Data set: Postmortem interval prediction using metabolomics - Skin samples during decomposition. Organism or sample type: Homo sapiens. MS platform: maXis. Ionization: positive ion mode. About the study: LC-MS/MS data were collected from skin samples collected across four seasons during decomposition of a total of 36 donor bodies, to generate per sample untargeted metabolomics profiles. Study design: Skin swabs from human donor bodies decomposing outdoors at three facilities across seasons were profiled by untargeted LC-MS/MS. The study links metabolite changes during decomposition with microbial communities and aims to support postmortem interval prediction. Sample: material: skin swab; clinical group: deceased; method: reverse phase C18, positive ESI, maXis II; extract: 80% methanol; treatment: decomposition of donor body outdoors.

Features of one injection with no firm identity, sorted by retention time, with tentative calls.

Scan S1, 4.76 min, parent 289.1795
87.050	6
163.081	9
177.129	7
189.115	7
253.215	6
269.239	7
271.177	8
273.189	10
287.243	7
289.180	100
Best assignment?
Best ion formula, uncertain: C18H25O3+.

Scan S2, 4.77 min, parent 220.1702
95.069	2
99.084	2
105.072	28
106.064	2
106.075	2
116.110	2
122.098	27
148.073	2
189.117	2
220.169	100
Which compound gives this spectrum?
Composition C14H22NO+; not identified further. This scan alone may not settle the call.

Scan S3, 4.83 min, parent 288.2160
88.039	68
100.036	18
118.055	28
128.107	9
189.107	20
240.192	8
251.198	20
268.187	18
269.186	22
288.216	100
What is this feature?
Best ion formula, uncertain: C15H30NO4+.

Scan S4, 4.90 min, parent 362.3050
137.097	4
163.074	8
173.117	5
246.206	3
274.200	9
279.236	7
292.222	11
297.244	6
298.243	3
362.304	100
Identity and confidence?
Best ion formula, uncertain: C23H40NO2+. This scan alone may not settle the call.

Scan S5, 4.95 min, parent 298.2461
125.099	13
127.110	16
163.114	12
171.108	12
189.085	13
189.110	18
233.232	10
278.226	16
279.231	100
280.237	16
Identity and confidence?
Best ion formula, uncertain: C18H33O3+. The selected precursor is its M+1 isotope peak.

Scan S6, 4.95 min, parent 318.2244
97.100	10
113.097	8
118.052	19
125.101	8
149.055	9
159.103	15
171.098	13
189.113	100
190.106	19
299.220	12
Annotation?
Best ion formula, uncertain: C16H32NO5+. This scan alone may not settle the call.
Peaks: 97.100 = C7H13+; 113.097 = C7H13O+; 159.103 = C8H15O3+; 189.113 = C9H17O4+; 190.106 = C8H16NO4+

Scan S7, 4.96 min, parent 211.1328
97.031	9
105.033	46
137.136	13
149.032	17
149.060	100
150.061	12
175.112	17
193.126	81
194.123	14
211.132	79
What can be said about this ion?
Best ion formula, uncertain: C12H19O3+. This scan alone may not settle the call.
Peaks: 105.033 = C7H5O+; 149.060 = C9H9O2+ (C3H10O lost); 175.112 = C12H15O+ (2 H2O lost); 211.132 = C12H19O3+ precursor

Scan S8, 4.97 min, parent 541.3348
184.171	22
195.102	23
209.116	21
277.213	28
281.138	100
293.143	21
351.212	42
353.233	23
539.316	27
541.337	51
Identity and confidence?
No formula scored well. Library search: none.

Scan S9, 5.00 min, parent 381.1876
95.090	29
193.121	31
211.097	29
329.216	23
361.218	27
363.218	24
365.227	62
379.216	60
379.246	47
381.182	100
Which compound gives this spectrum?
No formula scored well. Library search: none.

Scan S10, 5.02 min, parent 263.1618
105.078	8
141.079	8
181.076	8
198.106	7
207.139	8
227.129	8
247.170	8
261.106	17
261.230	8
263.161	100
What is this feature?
Composition C14H24NaO3+; not identified further. This ion alone may not settle the call.

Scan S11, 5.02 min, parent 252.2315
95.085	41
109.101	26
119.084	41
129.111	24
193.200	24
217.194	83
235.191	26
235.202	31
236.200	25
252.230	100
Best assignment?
Best ion formula, uncertain: C16H30NO+.

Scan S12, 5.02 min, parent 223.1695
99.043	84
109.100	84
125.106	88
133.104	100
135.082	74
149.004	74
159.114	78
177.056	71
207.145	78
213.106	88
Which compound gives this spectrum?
Composition C14H23O2+; not identified further. This scan alone may not settle the call.

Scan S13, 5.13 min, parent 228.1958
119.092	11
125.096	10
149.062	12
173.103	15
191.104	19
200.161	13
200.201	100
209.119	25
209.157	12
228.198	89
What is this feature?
Best ion formula, uncertain: C13H26NO2+.

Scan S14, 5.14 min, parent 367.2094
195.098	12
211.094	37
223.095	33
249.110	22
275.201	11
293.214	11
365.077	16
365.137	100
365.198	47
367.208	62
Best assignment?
Best ion formula, uncertain: C18H32NaO6+. The call may need more than this one scan.

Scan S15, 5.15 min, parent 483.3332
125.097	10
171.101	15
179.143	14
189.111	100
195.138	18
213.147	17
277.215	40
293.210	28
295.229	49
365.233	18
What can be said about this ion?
Best ion formula, uncertain: C27H47O7+. The call may need more than this one scan.
Peaks: 125.097 = C8H13O+; 171.101 = C9H15O3+; 179.143 = C12H19O+; 189.111 = C9H17O4+; 195.138 = C12H19O2+; 213.147 = C12H21O3+; 277.215 = C18H29O2+; 293.210 = C18H29O3+; 295.229 = C18H31O3+; 365.233 = C21H33O5+

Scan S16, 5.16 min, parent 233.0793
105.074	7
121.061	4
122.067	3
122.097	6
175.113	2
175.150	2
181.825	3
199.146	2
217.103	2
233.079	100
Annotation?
Best ion formula, uncertain: C11H14NaO4+. This ion alone may not settle the call.

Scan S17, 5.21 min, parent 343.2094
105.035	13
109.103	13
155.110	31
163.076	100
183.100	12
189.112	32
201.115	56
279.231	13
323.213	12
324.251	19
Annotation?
Fragments with one fitting formula: 109.103 C8H13+. No formula scored well. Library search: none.

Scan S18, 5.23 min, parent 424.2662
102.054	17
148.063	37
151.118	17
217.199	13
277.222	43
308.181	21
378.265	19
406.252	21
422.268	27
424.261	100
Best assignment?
Mass differences fit CH2O2 to 378.265. Fragments with one fitting formula: 102.054 C4H8NO2+. No formula scored well. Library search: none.

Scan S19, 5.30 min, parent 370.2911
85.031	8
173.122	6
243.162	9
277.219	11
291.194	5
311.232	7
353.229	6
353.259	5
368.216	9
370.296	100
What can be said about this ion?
Best ion formula, uncertain: C21H40NO4+. This scan alone may not settle the call.

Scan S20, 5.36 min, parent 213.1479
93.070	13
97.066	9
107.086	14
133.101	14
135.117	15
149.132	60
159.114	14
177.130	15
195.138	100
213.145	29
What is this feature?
Likely formula C12H20O3 ([M+H]+, ion C12H21O3+).
Peaks: 93.070 = C7H9+; 97.066 = C6H9O+; 107.086 = C8H11+; 133.101 = C10H13+ (C2H8O3 lost); 135.117 = C10H15+ (C2H6O3 lost); 149.132 = C11H17+ (CH2O2 + H2O lost); 195.138 = C12H19O2+ (H2O lost)
Structure candidates, most likely first: 0.17 Dodecanedioic acid, O=C(O)CCCCCCCCCCC(=O)O as [M+H-H2O]+; 0.05 oxacyclotridecane-2,9-dione, O=C1CCCCCCC(=O)OCCCC1 as [M+H]+; 0.78 something else

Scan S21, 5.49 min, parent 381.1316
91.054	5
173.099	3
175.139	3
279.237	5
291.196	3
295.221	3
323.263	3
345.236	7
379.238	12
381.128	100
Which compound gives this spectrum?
Composition C20H22NaO6+; not identified further. This ion alone may not settle the call.

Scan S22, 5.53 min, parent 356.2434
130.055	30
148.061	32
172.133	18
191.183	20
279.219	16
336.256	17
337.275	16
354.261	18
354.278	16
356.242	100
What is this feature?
Best ion formula, uncertain: C19H34NO5+. This scan alone may not settle the call.

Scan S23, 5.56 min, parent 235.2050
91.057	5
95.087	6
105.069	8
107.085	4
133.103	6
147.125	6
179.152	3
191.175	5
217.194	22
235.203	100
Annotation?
Composition C16H27O+; not identified further.

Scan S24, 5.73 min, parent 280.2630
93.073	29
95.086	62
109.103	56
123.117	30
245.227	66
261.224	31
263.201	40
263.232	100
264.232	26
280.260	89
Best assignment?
Best ion formula, uncertain: C18H34NO+.

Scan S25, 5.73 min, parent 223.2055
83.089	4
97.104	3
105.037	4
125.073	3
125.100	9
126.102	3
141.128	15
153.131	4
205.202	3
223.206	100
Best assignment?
Best ion formula, uncertain: C15H27O+.

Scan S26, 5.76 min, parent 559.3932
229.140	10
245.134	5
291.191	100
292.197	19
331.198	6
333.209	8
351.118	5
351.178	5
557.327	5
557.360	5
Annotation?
Best ion formula, uncertain: C32H56NaO6+. This ion alone may not settle the call.
Peaks: 229.140 = C10H22NaO4+; 291.191 = C16H28NaO3+; 333.209 = C20H29O4+

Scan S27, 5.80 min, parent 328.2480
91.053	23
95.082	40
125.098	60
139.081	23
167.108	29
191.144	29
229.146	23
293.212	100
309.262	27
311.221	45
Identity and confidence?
Best ion formula, uncertain: C18H34NO4+.

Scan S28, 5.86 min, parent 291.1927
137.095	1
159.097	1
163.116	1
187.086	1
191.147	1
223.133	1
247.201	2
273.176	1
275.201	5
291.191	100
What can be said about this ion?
Mass differences fit C5H8 to 223.133. No formula scored well. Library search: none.

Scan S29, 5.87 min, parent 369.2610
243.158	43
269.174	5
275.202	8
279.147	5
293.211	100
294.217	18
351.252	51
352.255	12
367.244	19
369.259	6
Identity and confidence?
Best ion formula, uncertain: C21H37O5+.
Peaks: 243.158 = C13H23O4+; 269.174 = C15H25O4+; 275.202 = C18H27O2+ (C3H10O3 lost); 293.211 = C18H29O3+ (C3H8O2 lost); 351.252 = C21H35O4+ (H2O lost)

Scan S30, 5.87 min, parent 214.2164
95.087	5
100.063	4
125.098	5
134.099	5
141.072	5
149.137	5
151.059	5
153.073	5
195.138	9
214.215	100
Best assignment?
No formula scored well. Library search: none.
